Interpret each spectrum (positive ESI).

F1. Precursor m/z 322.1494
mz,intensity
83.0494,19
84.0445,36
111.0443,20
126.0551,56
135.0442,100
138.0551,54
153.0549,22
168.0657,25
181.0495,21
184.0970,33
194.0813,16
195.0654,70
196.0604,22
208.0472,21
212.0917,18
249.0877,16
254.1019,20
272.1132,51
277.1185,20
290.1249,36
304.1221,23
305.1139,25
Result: C13H24NO8+; most likely C13H23NO8 as [M+H]+. No structure assigned. Retention 2.3 min.
Assigned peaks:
  272.1132 C12H18NO6+ loss of CH6O2
  254.1019 C12H16NO5+ loss of CH8O3
  212.0917 C10H14NO4+ loss of C3H10O4
  195.0654 C10H11O4+ loss of C3H13NO4
  194.0813 C10H12NO3+ loss of C3H12O5
  184.0970 C9H14NO3+ loss of C4H10O5
  168.0657 C8H10NO3+ loss of C5H14O5
  153.0549 C8H9O3+ loss of C5H15NO5
  138.0551 C7H8NO2+ loss of C6H16O6
  135.0442 C8H7O2+ loss of C5H17NO6
  126.0551 C6H8NO2+ loss of C7H16O6
  111.0443 C6H7O2+
  84.0445 C4H6NO+
  83.0494 C5H7O+

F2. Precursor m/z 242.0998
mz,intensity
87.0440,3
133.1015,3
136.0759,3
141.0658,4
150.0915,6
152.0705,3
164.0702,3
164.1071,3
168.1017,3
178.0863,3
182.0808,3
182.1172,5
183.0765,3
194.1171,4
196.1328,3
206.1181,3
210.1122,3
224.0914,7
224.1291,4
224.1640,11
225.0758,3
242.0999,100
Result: Ion formula probably C9H17NNaO5+. Another ion of the same compound would help confirm this. Retention 1.5 min.

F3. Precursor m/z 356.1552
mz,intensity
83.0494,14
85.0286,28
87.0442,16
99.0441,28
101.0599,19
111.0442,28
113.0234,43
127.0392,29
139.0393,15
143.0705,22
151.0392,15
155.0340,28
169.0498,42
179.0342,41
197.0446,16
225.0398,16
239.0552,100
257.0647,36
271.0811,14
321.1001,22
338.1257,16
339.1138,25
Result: C13H26NO10+; most likely C13H22O10 as [M+NH4]+. No structure assigned. Retention 2.6 min.
Assigned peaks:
  271.0811 C12H15O7+ loss of CH11NO3
  239.0552 C11H11O6+ loss of C2H15NO4
  225.0398 C10H9O6+ loss of C3H17NO4
  179.0342 C9H7O4+ loss of C4H19NO6
  169.0498 C8H9O4+ loss of C5H17NO6
  155.0340 C7H7O4+
  151.0392 C8H7O3+
  143.0705 C7H11O3+
  139.0393 C7H7O3+
  127.0392 C6H7O3+
  113.0234 C5H5O3+
  111.0442 C6H7O2+
  101.0599 C5H9O2+
  99.0441 C5H7O2+
  87.0442 C4H7O2+
  85.0286 C4H5O2+
  83.0494 C5H7O+

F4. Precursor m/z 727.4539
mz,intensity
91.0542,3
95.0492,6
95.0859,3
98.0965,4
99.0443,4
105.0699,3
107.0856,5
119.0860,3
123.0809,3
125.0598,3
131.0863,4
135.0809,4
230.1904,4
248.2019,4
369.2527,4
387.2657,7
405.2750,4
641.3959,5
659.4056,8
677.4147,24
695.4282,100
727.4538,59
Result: Mass differences fit CH4O to 695.4282. Small ions: 107.0856 C8H11+, 95.0492 C6H7O+. Candidate ion formulas, none certain: C41H63N2O9+ (score 0.14, explains 93%). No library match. Retention 9.4 min.

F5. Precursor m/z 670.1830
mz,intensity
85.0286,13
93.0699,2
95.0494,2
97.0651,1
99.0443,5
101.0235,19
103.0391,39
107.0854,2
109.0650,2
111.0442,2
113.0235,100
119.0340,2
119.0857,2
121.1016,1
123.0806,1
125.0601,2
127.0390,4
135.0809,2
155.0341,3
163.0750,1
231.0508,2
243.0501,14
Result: Candidate ion formulas, none certain: C25H36NO20+ (score 0.89, explains 100%). Assuming C25H36NO20+: fragments: 243.0501 C10H11O7+, 127.0390 C6H7O3+, 113.0235 C5H5O3+, 103.0391 C4H7O3+, 101.0235 C4H5O3+, 99.0443 C5H7O2+, 85.0286 C4H5O2+. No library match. Retention 8.6 min.

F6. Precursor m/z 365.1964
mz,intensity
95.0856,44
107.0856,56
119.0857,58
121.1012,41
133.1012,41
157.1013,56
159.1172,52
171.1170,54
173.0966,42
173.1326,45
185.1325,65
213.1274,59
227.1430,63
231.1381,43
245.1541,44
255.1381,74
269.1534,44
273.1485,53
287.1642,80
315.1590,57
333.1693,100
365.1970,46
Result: C20H29O6+; most likely C20H28O6 as [M+H]+. No structure assigned. Retention 9.3 min.
Assigned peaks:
  365.1970 C20H29O6+ precursor
  333.1693 C19H25O5+ loss of CH4O
  315.1590 C19H23O4+ loss of CH6O2
  287.1642 C18H23O3+ loss of C2H6O3
  273.1485 C17H21O3+ loss of C3H8O3
  269.1534 C18H21O2+ loss of C2H8O4
  255.1381 C17H19O2+ loss of C3H10O4
  245.1541 C16H21O2+ loss of C4H8O4
  231.1381 C15H19O2+ loss of C5H10O4
  227.1430 C16H19O+ loss of C4H10O5
  213.1274 C15H17O+ loss of C5H12O5
  185.1325 C14H17+ loss of C6H12O6
  173.1326 C13H17+ loss of C7H12O6
  173.0966 C12H13O+ loss of C8H16O5
  171.1170 C13H15+ loss of C7H14O6
  159.1172 C12H15+
  157.1013 C12H13+
  133.1012 C10H13+
  121.1012 C9H13+
  119.0857 C9H11+
  107.0856 C8H11+
  95.0856 C7H11+

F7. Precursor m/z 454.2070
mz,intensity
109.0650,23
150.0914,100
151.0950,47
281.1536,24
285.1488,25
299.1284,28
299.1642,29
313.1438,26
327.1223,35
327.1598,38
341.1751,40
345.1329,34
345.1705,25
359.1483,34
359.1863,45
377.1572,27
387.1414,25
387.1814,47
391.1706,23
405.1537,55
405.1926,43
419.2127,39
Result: The ion is C22H32NO9+. This scan alone may not settle the call. Retention 8.4 min.
Assigned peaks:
  405.1537 C21H25O8+ loss of CH7NO
  359.1863 C21H27O5+ loss of CH5NO4
  359.1483 C20H23O6+ loss of C2H9NO3
  345.1705 C20H25O5+ loss of C2H7NO4
  345.1329 C19H21O6+ loss of C3H11NO3
  341.1751 C21H25O4+ loss of CH7NO5
  327.1598 C20H23O4+ loss of C2H9NO5
  327.1223 C19H19O5+ loss of C3H13NO4
  313.1438 C19H21O4+ loss of C3H11NO5
  299.1642 C19H23O3+ loss of C3H9NO6
  285.1488 C18H21O3+ loss of C4H11NO6
  281.1536 C19H21O2+ loss of C3H11NO7
  150.0914 C9H12NO+
  109.0650 C7H9O+

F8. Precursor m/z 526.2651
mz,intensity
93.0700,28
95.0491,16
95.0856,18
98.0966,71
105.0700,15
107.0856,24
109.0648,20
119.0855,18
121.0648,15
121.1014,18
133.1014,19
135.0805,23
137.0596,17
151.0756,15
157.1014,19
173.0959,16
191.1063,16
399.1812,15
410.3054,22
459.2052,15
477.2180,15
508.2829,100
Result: The ion is C26H40NO10+. Retention 9.0 min.
Assigned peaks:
  399.1812 C23H27O6+ loss of C3H13NO4
  191.1063 C12H15O2+
  173.0959 C12H13O+
  157.1014 C12H13+
  151.0756 C9H11O2+
  137.0596 C8H9O2+
  135.0805 C9H11O+
  133.1014 C10H13+
  121.1014 C9H13+
  121.0648 C8H9O+
  119.0855 C9H11+
  109.0648 C7H9O+
  107.0856 C8H11+
  105.0700 C8H9+
  95.0856 C7H11+
  95.0491 C6H7O+
  93.0700 C7H9+

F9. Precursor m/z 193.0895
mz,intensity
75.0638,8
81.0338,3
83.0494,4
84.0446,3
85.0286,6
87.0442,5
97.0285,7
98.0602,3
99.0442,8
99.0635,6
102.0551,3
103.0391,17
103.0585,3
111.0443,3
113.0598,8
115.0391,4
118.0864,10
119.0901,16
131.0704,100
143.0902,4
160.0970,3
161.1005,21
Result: Ion formula probably C8H17O3S+. This spectrum alone may not be enough to confirm it. Retention 0.8 min.
Assigned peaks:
  131.0704 C6H11O3+ loss of C2H6S
  113.0598 C6H9O2+ loss of C2H8OS
  103.0391 C4H7O3+ loss of C4H10S
  99.0442 C5H7O2+ loss of C3H10OS
  97.0285 C5H5O2+ loss of C3H12OS
  87.0442 C4H7O2+ loss of C4H10OS
  85.0286 C4H5O2+ loss of C4H12OS

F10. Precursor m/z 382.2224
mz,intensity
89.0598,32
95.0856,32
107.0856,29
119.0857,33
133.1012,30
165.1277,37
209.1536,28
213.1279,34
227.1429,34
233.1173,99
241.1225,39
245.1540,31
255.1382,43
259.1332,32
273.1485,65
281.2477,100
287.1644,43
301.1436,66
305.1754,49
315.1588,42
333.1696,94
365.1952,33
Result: C20H32NO6+; most likely C20H28O6 as [M+NH4]+. No structure assigned. Retention 9.8 min.
Assigned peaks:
  365.1952 C20H29O6+ loss of NH3
  333.1696 C19H25O5+ loss of CH7NO
  315.1588 C19H23O4+ loss of CH9NO2
  305.1754 C18H25O4+ loss of C2H7NO2
  301.1436 C18H21O4+ loss of C2H11NO2
  287.1644 C18H23O3+ loss of C2H9NO3
  273.1485 C17H21O3+ loss of C3H11NO3
  255.1382 C17H19O2+ loss of C3H13NO4
  245.1540 C16H21O2+ loss of C4H11NO4
  233.1173 C14H17O3+ loss of C6H15NO3
  209.1536 C13H21O2+ loss of C7H11NO4
  165.1277 C11H17O+
  133.1012 C10H13+
  119.0857 C9H11+
  107.0856 C8H11+
  95.0856 C7H11+
  89.0598 C4H9O2+

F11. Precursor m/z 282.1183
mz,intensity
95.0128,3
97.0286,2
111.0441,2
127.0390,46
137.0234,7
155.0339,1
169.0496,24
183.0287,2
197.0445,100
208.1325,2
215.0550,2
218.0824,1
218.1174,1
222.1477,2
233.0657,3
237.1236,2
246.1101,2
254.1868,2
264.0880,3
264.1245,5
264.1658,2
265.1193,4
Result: C10H20NO8+; most likely C10H16O8 as [M+NH4]+. No structure assigned. Retention 2.2 min.
Assigned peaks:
  197.0445 C9H9O5+ loss of CH11NO3
  169.0496 C8H9O4+ loss of C2H11NO4
  137.0234 C7H5O3+ loss of C3H15NO5
  127.0390 C6H7O3+ loss of C4H13NO5

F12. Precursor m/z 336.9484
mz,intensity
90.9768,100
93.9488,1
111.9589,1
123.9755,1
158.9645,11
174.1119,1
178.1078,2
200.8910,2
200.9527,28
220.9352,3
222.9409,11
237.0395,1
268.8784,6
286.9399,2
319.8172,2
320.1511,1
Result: Reads as inorganic or metal-containing ion. Retention 0.6 min.

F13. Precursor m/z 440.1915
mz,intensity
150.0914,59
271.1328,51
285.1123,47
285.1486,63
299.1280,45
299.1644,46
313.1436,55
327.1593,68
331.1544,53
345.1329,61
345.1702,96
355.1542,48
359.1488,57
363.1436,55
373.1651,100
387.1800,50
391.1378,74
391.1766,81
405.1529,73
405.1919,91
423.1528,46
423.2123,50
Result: The ion is C21H30NO9+. Retention 7.5 min.
Assigned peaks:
  363.1436 C19H23O7+ loss of C2H7NO2
  359.1488 C20H23O6+ loss of CH7NO3
  345.1702 C20H25O5+ loss of CH5NO4
  345.1329 C19H21O6+ loss of C2H9NO3
  331.1544 C19H23O5+ loss of C2H7NO4
  327.1593 C20H23O4+ loss of CH7NO5
  313.1436 C19H21O4+ loss of C2H9NO5
  299.1644 C19H23O3+ loss of C2H7NO6
  299.1280 C18H19O4+ loss of C3H11NO5
  285.1486 C18H21O3+ loss of C3H9NO6
  271.1328 C17H19O3+ loss of C4H11NO6
  150.0914 C9H12NO+

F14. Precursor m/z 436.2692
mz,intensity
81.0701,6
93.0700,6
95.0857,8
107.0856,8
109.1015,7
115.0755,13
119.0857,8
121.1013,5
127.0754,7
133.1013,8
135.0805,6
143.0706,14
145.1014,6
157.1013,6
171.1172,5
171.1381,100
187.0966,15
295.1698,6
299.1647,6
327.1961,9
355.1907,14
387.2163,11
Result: Ion formula probably C24H38NO6+. Retention 10.4 min.
Assigned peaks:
  387.2163 C23H31O5+ loss of CH7NO
  355.1907 C22H27O4+ loss of C2H11NO2
  327.1961 C21H27O3+ loss of C3H11NO3
  187.0966 C9H15O4+
  171.1381 C10H19O2+
  171.1172 C13H15+
  157.1013 C12H13+
  145.1014 C11H13+
  143.0706 C7H11O3+
  135.0805 C9H11O+
  133.1013 C10H13+
  127.0754 C7H11O2+
  121.1013 C9H13+
  119.0857 C9H11+
  115.0755 C6H11O2+
  109.1015 C8H13+
  107.0856 C8H11+
  95.0857 C7H11+
  93.0700 C7H9+
  81.0701 C6H9+

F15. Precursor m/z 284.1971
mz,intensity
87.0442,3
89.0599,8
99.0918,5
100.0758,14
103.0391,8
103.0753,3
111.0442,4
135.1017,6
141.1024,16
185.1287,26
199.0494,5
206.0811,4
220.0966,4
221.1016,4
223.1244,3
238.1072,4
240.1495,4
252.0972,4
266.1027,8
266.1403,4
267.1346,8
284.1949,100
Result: Small ions: 141.1024 C7H13N2O+, 135.1017 C6H15O3+, 111.0442 C6H7O2+, 103.0753 C5H11O2+, 103.0391 C4H7O3+, 100.0758 C5H10NO+, 99.0918 C5H11N2+, 89.0599 C4H9O2+, 87.0442 C4H7O2+. Possible markers: 89.0599 (polyethylene glycol unit). Candidate ion formulas, none certain: C14H26N3O3+ (score 0.22, explains 57%). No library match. Retention 2.5 min.

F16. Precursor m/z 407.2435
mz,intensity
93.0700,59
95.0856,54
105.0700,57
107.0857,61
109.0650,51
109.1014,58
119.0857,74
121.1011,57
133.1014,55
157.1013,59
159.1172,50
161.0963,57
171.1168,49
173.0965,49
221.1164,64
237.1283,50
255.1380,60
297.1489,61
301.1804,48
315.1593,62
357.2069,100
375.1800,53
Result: C23H35O6+; most likely C23H34O6 as [M+H]+. No structure assigned. Retention 9.8 min.
Assigned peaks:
  357.2069 C22H29O4+ loss of CH6O2
  301.1804 C19H25O3+ loss of C4H10O3
  173.0965 C12H13O+
  171.1168 C13H15+
  161.0963 C11H13O+
  159.1172 C12H15+
  157.1013 C12H13+
  133.1014 C10H13+
  121.1011 C9H13+
  119.0857 C9H11+
  109.1014 C8H13+
  109.0650 C7H9O+
  107.0857 C8H11+
  105.0700 C8H9+
  95.0856 C7H11+
  93.0700 C7H9+

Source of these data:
Source given for the study: Ocean Environmental Samples
Acquired on: Q Exactive
Sample: method: Q Exactive
Dataset: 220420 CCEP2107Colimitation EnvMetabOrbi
